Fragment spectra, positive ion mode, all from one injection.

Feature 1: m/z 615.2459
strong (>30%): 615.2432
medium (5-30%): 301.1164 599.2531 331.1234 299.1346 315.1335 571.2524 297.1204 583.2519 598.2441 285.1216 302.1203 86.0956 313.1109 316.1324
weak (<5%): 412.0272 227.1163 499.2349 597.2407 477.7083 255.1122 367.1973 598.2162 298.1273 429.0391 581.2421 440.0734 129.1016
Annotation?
Low-mass fragments fit 86.0956 C5H12N+.

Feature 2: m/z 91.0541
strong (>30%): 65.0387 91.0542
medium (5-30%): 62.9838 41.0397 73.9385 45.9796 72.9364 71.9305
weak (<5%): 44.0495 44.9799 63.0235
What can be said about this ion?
Tentative composition C7H7+. This spectrum alone may not be enough to confirm it.
Fragment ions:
65.0387: C5H5+
91.0542: C7H7+ precursor

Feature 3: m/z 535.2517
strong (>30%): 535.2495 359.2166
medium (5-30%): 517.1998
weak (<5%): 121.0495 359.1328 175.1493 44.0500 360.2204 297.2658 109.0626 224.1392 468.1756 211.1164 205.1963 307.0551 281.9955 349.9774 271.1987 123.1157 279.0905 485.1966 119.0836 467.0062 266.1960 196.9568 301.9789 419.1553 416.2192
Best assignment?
Low-mass fragments fit 121.0495 C4H9O4+, 44.0500 C2H6N+.

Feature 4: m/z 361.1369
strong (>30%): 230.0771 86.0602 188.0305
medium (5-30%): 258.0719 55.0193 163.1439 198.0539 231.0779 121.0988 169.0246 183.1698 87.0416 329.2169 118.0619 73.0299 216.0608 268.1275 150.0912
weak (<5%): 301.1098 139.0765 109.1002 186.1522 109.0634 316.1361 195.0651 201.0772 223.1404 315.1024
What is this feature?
Low-mass fragments fit 163.1439 C7H19N2O2+, 150.0912 C9H12NO+, 86.0602 C4H8NO+.

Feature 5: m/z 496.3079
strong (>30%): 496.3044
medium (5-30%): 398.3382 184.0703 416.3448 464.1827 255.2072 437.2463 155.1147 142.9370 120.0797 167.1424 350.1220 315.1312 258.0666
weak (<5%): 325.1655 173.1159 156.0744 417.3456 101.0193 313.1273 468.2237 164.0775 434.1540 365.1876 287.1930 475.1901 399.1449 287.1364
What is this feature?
Low-mass fragments fit 167.1424 C11H19O+.

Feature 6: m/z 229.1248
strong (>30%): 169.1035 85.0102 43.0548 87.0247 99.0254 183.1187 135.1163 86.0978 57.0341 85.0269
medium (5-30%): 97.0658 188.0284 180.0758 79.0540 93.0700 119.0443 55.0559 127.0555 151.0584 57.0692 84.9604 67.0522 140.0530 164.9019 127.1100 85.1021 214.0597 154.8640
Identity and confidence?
Precursor loses CH2O2 to 183.1187, C2H4O2 to 169.1035. Low-mass fragments fit 135.1163 C10H15+, 93.0700 C7H9+, 79.0540 C6H7+, 57.0692 C4H9+, 43.0548 C3H7+.

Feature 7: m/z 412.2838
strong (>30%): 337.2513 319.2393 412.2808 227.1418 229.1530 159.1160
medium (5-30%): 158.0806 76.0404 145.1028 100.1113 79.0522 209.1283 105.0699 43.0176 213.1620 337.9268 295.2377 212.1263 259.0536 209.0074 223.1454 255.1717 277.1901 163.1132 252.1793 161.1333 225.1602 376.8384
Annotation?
Precursor loses C2H5NO2 to 337.2513. Low-mass fragments fit 159.1160 C12H15+, 158.0806 C7H12NO3+, 105.0699 C8H9+, 100.1113 C6H14N+, 43.0176 C2H3O+.

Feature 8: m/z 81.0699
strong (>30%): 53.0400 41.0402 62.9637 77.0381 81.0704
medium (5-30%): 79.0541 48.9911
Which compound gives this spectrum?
Possibly a dimer of the ion at 41.0402. Low-mass fragments fit 79.0541 C6H7+.

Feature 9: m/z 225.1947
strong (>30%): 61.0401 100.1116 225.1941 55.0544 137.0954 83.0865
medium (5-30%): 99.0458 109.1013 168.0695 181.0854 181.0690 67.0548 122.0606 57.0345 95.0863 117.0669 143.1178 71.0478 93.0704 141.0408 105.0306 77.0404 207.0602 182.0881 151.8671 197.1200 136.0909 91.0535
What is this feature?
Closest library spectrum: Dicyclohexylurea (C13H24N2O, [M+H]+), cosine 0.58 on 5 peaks; too weak to name it. Low-mass fragments fit 143.1178 C7H15N2O+, 109.1013 C8H13+, 100.1116 C6H14N+, 55.0544 C4H7+.

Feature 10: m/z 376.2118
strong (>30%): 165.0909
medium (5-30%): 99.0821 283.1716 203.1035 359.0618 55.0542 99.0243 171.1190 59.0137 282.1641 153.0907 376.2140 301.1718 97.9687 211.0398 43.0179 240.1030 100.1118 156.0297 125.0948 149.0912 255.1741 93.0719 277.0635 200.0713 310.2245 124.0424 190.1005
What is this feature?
Tentative composition C21H30NO5+.

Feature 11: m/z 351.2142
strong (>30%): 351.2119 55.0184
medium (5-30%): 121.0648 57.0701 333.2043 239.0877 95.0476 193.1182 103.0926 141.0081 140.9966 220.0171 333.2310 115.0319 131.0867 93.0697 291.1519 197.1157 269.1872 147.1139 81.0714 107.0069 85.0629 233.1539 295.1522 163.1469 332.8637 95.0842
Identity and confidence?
Precursor loses H2O to 333.2043, C4H8 to 295.1522. Low-mass fragments fit 121.0648 C8H9O+, 93.0697 C7H9+, 57.0701 C4H9+.

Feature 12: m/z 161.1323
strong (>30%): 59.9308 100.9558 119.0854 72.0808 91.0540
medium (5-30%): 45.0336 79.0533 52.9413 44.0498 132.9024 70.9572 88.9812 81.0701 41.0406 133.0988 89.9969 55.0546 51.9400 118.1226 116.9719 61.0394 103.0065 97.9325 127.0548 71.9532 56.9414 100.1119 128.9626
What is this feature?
Tentative composition C12H17+. Much of the strong signal is not assigned to this ion.

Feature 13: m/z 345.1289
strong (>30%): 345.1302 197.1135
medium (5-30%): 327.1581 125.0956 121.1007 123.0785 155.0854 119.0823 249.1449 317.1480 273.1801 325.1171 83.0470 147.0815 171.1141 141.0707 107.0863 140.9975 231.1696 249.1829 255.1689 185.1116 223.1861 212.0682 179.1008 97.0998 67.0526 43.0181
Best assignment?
Low-mass fragments fit 155.0854 C12H11+, 125.0956 C8H13O+, 121.1007 C9H13+, 43.0181 C2H3O+.

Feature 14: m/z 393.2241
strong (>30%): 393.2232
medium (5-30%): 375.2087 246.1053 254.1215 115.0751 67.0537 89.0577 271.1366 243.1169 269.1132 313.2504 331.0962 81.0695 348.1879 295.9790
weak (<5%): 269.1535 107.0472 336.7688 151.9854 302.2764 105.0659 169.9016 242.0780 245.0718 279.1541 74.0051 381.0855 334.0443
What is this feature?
Tentative composition C20H34NaO6+.

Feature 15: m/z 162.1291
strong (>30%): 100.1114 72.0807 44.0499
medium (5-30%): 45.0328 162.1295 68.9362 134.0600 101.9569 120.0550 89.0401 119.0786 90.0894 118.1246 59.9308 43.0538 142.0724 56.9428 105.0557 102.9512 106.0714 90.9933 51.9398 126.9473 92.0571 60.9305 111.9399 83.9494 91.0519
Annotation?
Low-mass fragments fit 100.1114 C6H14N+, 72.0807 C4H10N+, 44.0499 C2H6N+, 43.0538 C3H7+.

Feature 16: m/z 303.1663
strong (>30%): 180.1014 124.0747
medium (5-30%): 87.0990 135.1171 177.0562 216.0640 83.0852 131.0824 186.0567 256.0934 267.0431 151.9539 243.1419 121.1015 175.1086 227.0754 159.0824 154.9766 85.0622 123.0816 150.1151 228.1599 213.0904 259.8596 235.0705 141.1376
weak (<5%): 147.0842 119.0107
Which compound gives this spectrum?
Low-mass fragments fit 135.1171 C10H15+, 121.1015 C9H13+, 83.0852 C6H11+.

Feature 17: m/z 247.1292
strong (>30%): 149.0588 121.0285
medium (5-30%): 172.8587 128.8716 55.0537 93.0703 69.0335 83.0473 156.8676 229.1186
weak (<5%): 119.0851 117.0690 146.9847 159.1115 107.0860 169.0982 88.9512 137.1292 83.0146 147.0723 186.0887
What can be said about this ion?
Low-mass fragments fit 93.0703 C7H9+, 69.0335 C4H5O+, 55.0537 C4H7+.

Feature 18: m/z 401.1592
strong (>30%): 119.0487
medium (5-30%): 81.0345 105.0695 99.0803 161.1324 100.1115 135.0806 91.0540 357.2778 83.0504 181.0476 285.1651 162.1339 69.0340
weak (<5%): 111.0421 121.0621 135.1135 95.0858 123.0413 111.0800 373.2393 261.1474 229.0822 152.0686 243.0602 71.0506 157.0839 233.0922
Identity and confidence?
Ion C22H25O7+, likely [M+H]+ of C22H24O7; structure open.
Fragment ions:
69.0340: C4H5O+
91.0540: C7H7+
95.0858: C7H11+
99.0803: C6H11O+
105.0695: C8H9+
119.0487: C8H7O+
135.0806: C9H11O+
161.1324: C12H17+

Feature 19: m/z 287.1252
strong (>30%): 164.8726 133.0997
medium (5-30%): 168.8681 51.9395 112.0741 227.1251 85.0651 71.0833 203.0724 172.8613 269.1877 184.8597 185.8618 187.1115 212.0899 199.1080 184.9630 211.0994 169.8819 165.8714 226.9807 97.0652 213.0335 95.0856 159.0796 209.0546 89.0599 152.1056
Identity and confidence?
Low-mass fragments fit 97.0652 C6H9O+, 95.0856 C7H11+, 89.0599 C4H9O2+, 85.0651 C5H9O+.

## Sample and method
Source: Homo sapiens
Instrument: 6545 Q-TOF LC/MS
Dataset: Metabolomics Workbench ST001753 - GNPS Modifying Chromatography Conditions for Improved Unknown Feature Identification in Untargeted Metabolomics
